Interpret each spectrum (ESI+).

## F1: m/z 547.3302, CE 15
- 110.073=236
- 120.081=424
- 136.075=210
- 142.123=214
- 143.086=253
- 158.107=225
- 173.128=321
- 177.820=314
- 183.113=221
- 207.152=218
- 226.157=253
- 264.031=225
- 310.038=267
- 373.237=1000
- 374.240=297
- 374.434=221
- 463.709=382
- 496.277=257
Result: Fragments with one fitting formula: 143.086 C11H11+, 142.123 C8H16NO+, 120.081 C8H10N+. Possible markers: 120.081 (phenylalanine immonium). The spectrum may be mixed. Retention time: 541 s.

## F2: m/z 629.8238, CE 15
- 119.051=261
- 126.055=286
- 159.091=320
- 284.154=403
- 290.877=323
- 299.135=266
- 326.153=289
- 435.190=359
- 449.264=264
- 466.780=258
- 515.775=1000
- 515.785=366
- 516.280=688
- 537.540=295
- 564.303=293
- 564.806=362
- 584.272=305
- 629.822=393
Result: Fragments with one fitting formula: 126.055 C6H8NO2+. The spectrum may be mixed. Retention time: 495 s.

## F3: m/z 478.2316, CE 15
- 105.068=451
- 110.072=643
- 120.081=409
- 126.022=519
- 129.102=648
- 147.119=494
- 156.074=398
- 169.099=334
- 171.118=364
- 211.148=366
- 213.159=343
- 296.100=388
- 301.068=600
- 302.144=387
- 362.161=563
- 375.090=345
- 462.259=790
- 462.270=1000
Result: Fragments with one fitting formula: 120.081 C8H10N+. Possible markers: 120.081 (phenylalanine immonium). The spectrum may be mixed. Retention time: 554 s.

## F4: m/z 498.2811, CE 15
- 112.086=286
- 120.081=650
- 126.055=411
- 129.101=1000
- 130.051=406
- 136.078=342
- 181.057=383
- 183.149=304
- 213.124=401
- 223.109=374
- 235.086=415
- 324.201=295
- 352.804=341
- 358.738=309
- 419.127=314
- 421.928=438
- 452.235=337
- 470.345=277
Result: Fragments with one fitting formula: 120.081 C8H10N+. Possible markers: 120.081 (phenylalanine immonium). The spectrum may be mixed. Retention time: 492 s.

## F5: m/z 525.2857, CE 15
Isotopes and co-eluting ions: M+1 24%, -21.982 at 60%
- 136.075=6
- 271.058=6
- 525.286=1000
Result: [M+Na]+ of C22H46O12, probably undecaethylene glycol, OCCOCCOCCOCCOCCOCCOCCOCCOCCOCCOCCO. This ion alone may not settle the call. (p = 0.76). Retention time: 510 s.

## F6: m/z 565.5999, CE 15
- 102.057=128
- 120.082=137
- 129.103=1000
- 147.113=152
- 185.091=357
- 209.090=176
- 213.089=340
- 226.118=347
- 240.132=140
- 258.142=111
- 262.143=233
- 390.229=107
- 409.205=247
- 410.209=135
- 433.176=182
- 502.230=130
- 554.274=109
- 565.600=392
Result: Fragments with one fitting formula: 147.113 C6H15N2O2+, 129.103 C6H13N2O+. The spectrum may be mixed. Retention time: 556 s.

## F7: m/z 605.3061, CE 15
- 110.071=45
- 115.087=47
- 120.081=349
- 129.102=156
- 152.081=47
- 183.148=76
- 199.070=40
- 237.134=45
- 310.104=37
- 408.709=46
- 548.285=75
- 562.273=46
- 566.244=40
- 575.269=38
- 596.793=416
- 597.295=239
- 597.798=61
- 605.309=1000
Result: Fragments with one fitting formula: 120.081 C8H10N+, 115.087 C5H11N2O+, 110.071 C5H8N3+. Possible markers: 120.081 (phenylalanine immonium). The spectrum may be mixed. Retention time: 483 s.

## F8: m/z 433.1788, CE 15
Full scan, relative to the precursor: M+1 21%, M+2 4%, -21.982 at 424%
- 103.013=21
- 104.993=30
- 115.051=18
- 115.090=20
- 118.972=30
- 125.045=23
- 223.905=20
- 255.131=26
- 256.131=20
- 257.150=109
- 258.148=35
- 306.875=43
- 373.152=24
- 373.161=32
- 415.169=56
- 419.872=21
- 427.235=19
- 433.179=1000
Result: Losses from the precursor: C2H4O2 to 373.161, C6H8O6 to 257.150. Fragments with one fitting formula: 115.051 C4H7N2O2+. Retention time: 565 s.

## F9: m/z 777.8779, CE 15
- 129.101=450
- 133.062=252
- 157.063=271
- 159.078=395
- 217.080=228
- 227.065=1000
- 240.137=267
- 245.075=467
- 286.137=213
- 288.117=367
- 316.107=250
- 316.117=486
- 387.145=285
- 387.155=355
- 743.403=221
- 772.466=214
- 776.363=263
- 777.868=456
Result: Likely multiply charged ion. This ion alone may not settle the call. (p = 0.90) The spectrum may be mixed. Retention time: 518 s.

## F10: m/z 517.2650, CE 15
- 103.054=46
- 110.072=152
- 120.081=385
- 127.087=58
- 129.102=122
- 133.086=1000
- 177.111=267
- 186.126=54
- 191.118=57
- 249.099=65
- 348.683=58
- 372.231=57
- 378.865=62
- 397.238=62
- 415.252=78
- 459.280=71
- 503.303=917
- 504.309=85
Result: Fragments with one fitting formula: 127.087 C6H11N2O+, 120.081 C8H10N+. Possible markers: 120.081 (phenylalanine immonium). The spectrum may be mixed. Retention time: 511 s.

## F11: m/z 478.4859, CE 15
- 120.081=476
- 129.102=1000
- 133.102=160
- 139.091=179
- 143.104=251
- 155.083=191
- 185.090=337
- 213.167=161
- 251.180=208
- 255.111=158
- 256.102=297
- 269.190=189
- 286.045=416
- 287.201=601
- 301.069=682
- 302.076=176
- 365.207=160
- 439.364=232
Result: Fragments with one fitting formula: 133.102 C10H13+, 120.081 C8H10N+. Possible markers: 120.081 (phenylalanine immonium). The spectrum may be mixed. Retention time: 537 s.

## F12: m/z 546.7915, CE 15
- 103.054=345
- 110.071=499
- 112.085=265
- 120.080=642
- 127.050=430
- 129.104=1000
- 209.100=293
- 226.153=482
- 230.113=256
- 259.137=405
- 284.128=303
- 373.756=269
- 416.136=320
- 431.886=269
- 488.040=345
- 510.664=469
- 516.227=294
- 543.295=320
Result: Fragments with one fitting formula: 127.050 C5H7N2O2+, 110.071 C5H8N3+, 103.054 C8H7+. Possible markers: 110.071 (histidine immonium). The spectrum may be mixed. Retention time: 469 s.

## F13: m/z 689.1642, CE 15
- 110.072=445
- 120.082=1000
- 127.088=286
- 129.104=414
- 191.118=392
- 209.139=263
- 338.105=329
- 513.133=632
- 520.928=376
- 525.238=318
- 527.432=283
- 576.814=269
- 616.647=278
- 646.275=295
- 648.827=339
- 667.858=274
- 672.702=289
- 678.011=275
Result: Losses from the precursor: C6H8O6 to 513.133. Fragments with one fitting formula: 120.082 C8H10N+. Possible markers: 120.082 (phenylalanine immonium). The spectrum may be mixed. Retention time: 507 s.

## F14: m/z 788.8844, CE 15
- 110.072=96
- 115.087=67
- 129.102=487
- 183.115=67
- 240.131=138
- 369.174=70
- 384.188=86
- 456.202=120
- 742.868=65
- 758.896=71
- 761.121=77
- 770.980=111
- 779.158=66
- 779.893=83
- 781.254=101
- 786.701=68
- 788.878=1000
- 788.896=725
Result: Fragments with one fitting formula: 129.102 C6H13N2O+, 115.087 C5H11N2O+. The spectrum may be mixed. Retention time: 501 s.

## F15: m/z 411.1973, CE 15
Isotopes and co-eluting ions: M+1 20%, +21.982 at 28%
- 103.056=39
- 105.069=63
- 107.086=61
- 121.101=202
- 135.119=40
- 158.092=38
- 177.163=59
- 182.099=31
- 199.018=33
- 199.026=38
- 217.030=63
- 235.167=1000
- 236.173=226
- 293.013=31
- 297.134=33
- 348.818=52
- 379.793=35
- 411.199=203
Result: Losses from the precursor: C6H8O6 to 235.167. Fragments with one fitting formula: 107.086 C8H11+. Retention time: 557 s.

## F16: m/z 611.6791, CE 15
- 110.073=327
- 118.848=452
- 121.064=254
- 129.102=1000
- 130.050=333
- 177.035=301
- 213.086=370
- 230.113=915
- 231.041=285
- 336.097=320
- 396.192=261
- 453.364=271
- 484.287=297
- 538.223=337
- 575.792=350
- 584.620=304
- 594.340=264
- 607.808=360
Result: Fragments with one fitting formula: 130.050 C5H8NO3+. The spectrum may be mixed. Retention time: 526 s.

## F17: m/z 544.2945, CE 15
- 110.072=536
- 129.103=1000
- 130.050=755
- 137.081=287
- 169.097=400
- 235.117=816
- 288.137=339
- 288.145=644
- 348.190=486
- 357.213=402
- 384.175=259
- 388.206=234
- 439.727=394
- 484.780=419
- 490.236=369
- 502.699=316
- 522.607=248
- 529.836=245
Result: Fragments with one fitting formula: 130.050 C5H8NO3+, 129.103 C6H13N2O+. The spectrum may be mixed. Retention time: 498 s.

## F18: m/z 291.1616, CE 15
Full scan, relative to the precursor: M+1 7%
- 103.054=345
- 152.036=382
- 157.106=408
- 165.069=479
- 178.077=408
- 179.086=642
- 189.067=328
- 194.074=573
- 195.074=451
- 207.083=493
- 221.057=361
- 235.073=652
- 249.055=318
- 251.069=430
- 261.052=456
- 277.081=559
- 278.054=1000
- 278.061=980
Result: Fragments with one fitting formula: 103.054 C8H7+. Retention time: 515 s.

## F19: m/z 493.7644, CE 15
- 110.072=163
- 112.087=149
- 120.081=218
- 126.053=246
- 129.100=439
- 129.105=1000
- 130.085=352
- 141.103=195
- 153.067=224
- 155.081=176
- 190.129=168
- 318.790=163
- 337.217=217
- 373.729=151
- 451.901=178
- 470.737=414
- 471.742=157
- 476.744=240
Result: Fragments with one fitting formula: 141.103 C7H13N2O+, 120.081 C8H10N+, 112.087 C5H10N3+. Possible markers: 120.081 (phenylalanine immonium). The spectrum may be mixed. Retention time: 462 s.

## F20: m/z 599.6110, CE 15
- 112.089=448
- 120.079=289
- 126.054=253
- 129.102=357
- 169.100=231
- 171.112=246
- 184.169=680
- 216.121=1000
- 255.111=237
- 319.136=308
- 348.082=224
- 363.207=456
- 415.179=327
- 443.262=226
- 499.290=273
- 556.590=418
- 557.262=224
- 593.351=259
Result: Unknown. The spectrum may be mixed. Retention time: 493 s.

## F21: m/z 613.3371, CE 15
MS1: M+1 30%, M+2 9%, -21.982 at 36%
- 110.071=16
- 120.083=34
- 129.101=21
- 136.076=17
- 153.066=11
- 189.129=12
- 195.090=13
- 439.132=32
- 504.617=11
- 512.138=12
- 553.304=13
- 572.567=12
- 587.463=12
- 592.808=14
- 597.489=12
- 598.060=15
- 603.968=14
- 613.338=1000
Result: Fragments with one fitting formula: 136.076 C8H10NO+, 110.071 C5H8N3+. Possible markers: 136.076 (tyrosine immonium), 110.071 (histidine immonium). Retention time: 561 s.

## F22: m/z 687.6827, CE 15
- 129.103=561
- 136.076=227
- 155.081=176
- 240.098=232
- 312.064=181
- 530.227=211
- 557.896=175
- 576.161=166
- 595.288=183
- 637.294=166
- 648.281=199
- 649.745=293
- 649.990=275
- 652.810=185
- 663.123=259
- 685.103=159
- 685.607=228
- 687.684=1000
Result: Fragments with one fitting formula: 136.076 C8H10NO+, 129.103 C6H13N2O+. Possible markers: 136.076 (tyrosine immonium). The spectrum may be mixed. Retention time: 536 s.

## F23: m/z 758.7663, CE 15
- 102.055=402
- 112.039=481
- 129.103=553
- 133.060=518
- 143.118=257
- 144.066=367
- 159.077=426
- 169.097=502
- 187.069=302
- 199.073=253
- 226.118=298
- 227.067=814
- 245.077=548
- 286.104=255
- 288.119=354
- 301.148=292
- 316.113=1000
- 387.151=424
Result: Fragments with one fitting formula: 159.077 C6H11N2O3+, 144.066 C6H10NO3+, 129.103 C6H13N2O+, 112.039 C5H6NO2+, 102.055 C4H8NO2+. The spectrum may be mixed. Retention time: 543 s.

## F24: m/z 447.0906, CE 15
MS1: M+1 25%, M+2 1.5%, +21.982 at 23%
- 153.018=32
- 155.081=24
- 165.017=23
- 186.122=30
- 243.066=31
- 271.060=1000 C15H11O5+ (loss of C6H8O6)
- 272.063=197
- 301.131=27
- 378.665=24
- 384.981=22
- 405.981=21
- 437.164=23
Result: Likely formula C21H18O11 ([M+H]+, ion C21H19O11+). This scan alone may not settle the call. (p = 0.93). Retention time: 520 s.
Chance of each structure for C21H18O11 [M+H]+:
0.15 O=C(O)C1OC(Oc2cc(O)c3c(=O)c(-c4ccc(O)cc4)coc3c2)C(O)C(O)C1O
0.85 none of these

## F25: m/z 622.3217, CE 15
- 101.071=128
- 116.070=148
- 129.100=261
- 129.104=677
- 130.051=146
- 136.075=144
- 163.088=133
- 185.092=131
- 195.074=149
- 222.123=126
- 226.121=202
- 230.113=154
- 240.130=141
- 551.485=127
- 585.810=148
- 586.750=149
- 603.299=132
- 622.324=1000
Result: Fragments with one fitting formula: 130.051 C5H8NO3+, 116.070 C5H10NO2+, 101.071 C4H9N2O+. The spectrum may be mixed. Retention time: 467 s.

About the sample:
Acquired on: Waters SYNAPT G2-S
